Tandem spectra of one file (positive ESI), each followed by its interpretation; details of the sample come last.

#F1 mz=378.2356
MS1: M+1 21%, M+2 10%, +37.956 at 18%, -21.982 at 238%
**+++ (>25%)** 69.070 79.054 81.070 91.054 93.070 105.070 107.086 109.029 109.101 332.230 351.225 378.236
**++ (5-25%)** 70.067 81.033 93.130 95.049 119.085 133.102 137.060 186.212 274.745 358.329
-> Ranked ion formulas (unconfirmed): C18H33N3NaO4+, score 0.12. Mass differences fit HCN to 351.225, CH2O2 to 332.230. Low-mass fragments fit 109.101 C8H13+, 81.070 C6H9+, 69.070 C5H9+. Elutes at 6.3 min. Collision energy 60.

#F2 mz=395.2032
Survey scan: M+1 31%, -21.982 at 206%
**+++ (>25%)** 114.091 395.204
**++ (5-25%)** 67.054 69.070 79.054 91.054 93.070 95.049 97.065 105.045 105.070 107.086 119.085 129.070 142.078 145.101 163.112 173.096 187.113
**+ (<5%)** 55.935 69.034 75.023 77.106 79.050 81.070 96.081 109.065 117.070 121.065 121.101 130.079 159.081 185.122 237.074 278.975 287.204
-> The ion is C19H32NaO7+. Class: Fatty Acyls. Another ion of the same compound would help confirm this. Elutes at 6.3 min. Collision energy 60.

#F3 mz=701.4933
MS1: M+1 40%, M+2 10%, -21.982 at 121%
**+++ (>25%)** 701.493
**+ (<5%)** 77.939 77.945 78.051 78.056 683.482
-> Best ion formula, uncertain: C36H66N6NaO6+. Another ion of the same compound would help confirm this. Elutes at 6.3 min. Collision energy 60.

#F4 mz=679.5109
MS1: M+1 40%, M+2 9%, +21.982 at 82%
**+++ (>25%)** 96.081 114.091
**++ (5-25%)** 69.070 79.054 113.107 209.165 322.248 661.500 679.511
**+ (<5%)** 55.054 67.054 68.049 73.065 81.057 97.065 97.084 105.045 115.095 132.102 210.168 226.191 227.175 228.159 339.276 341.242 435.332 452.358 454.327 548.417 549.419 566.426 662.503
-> Likely O=C1CCCCCNC(=O)CCCCCNC(=O)CCCCCNC(=O)CCCCCNC(=O)CCCCCNC(=O)CCCCCN1 (C36H66N6O6, [M+H]+). Class: Lactams. Elutes at 6.3 min. Collision energy 60.
Chance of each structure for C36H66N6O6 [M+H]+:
  O=C1CCCCCNC(=O)CCCCCNC(=O)CCCCCNC(=O)CCCCCNC(=O)CCCCCNC(=O)CCCCCN1, p=73%
  something else, p=27%

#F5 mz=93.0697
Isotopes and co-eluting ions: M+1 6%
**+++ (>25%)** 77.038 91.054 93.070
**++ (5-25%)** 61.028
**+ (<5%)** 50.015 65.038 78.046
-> Best ion formula, uncertain: C7H9+. Elutes at 6.3 min. Collision energy 60.

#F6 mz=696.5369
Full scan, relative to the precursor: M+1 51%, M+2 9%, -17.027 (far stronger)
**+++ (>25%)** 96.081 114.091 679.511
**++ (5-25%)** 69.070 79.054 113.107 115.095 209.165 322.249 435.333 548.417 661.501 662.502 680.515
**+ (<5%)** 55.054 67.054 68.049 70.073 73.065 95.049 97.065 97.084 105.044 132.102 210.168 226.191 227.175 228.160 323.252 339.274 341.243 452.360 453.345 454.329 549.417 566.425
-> Main product ions: 679.511 C36H67N6O6+, 114.091 C6H12NO+, 96.081 C6H10N+. [M+NH4]+ of C36H66N6O6; best candidate, uncertain: O=C1CCCCCNC(=O)CCCCCNC(=O)CCCCCNC(=O)CCCCCNC(=O)CCCCCNC(=O)CCCCCN1. Elutes at 6.3 min. Collision energy 60.
Chance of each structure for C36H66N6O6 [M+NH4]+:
  O=C1CCCCCNC(=O)CCCCCNC(=O)CCCCCNC(=O)CCCCCNC(=O)CCCCCNC(=O)CCCCCN1, p=57%
  something else, p=43%

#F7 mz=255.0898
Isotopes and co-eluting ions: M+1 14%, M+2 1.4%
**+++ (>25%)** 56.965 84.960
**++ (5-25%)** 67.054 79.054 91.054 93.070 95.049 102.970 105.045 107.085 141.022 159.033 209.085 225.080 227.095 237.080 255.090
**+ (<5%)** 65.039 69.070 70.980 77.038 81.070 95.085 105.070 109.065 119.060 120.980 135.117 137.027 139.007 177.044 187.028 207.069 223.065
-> Mass differences fit H2O to 237.080, CO to 227.095, CH2O2 to 209.085. Low-mass fragments fit 107.085 C8H11+, 93.070 C7H9+, 91.054 C7H7+. Possible markers: 91.054 (benzyl or tropylium). Elutes at 6.3 min. Collision energy 60.

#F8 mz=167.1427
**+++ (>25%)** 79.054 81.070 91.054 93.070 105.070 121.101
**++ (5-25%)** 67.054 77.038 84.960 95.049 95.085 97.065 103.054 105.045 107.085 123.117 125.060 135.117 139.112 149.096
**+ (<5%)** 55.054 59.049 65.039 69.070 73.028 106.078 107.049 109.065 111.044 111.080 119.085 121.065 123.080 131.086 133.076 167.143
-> Best ion formula, uncertain: C11H19O+. This spectrum alone may not be enough to confirm it. The spectrum may be mixed. Elutes at 6.3 min. Collision energy 60.
Chance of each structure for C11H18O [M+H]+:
  2,4-Undecadienal, CCCCCCC=CC=CC=O, p=27%
  undec-4-en-1-yn-3-ol, C#CC(O)C=CCCCCCC, p=7%
  something else, p=66%

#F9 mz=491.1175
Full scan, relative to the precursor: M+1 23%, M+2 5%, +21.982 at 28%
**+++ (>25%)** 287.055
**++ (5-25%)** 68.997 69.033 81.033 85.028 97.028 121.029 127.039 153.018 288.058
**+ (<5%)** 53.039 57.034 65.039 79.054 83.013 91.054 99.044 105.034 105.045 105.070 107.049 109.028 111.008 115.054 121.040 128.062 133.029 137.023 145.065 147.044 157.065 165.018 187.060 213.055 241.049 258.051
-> [M+H]+ of C23H22O12; probably kaempferol-O-acetylhexoside, CC(=O)OCC1OC(Oc2c(-c3ccc(O)cc3)oc3cc(O)cc(O)c3c2=O)C(O)C(O)C1O or a near isomer. Class: Flavonoids. Elutes at 6.4 min. Collision energy 60.
Chance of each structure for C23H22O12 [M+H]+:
  kaempferol-O-acetylhexoside, CC(=O)OCC1OC(Oc2c(-c3ccc(O)cc3)oc3cc(O)cc(O)c3c2=O)C(O)C(O)C1O, p=20%
  something else, p=80%

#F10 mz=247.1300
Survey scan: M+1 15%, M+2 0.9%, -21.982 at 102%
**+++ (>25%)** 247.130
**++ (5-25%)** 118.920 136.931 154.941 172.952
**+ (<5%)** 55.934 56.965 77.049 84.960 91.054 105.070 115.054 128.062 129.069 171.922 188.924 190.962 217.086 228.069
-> The ion is C13H20NaO3+. Another ion of the same compound would help confirm this. Elutes at 6.4 min. Collision energy 60.

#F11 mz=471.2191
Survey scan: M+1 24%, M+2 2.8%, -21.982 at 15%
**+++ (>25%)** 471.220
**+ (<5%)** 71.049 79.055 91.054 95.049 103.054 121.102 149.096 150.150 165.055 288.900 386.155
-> Ranked ion formulas (unconfirmed): C21H36NaO10+, score 0.56; C27H35O5S+, score 0.35. Top candidate: [M+Na]+ of C21H36O10. Under C21H36NaO10+: fragments: 165.055 C9H9O3+, 71.049 C4H7O+. Elutes at 6.4 min. Collision energy 60.

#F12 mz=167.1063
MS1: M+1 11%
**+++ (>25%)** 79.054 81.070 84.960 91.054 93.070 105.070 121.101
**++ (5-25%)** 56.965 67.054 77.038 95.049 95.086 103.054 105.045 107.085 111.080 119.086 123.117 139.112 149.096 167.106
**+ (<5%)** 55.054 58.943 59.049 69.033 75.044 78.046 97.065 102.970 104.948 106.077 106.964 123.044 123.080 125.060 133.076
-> Fragment formulas: 121.101 C9H13+, 93.070 C7H9+, 79.054 C6H7+. C10H15O2+; most likely C10H14O2 as [M+H]+. No structure assigned. Elutes at 6.4 min. Collision energy 60.

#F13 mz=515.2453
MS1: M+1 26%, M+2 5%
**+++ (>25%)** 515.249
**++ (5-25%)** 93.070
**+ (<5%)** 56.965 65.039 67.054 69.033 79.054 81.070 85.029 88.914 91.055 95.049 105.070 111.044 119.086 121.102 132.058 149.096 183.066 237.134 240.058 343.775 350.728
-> Low-mass fragments fit 93.070 C7H9+, 91.055 C7H7+, 79.054 C6H7+. Possible markers: 91.055 (benzyl or tropylium). Elutes at 6.4 min. Collision energy 60.

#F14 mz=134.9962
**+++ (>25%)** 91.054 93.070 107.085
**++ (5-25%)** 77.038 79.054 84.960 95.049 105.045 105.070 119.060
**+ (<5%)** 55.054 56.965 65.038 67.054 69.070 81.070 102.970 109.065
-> Reads as calcium adduct ion (CaC2H7O4+). This scan alone may not settle the call. The spectrum may be mixed. Elutes at 6.4 min. Collision energy 60.

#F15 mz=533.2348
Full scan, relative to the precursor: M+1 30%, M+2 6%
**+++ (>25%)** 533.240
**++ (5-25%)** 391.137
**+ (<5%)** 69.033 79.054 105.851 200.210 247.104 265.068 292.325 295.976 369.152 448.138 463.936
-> Ranked ion formulas (unconfirmed): C32H37O5S+, score 0.16. Low-mass fragments fit 79.054 C6H7+, 69.033 C4H5O+. Elutes at 6.4 min. Collision energy 60.

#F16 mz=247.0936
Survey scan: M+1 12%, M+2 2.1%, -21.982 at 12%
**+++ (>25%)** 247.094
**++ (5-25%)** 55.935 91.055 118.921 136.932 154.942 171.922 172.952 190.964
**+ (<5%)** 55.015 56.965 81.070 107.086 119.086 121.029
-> Low-mass fragments fit 91.055 C7H7+, 81.070 C6H9+. Possible markers: 91.055 (benzyl or tropylium). Elutes at 6.4 min. Collision energy 60.

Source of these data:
Sample origin: Quercus ilex
Instrument: Thermo Q Exactive Orbitrap
Time: day 12
Treatment: control (watered, not inoculated)
Material: leaf
Method: positive mode
Sample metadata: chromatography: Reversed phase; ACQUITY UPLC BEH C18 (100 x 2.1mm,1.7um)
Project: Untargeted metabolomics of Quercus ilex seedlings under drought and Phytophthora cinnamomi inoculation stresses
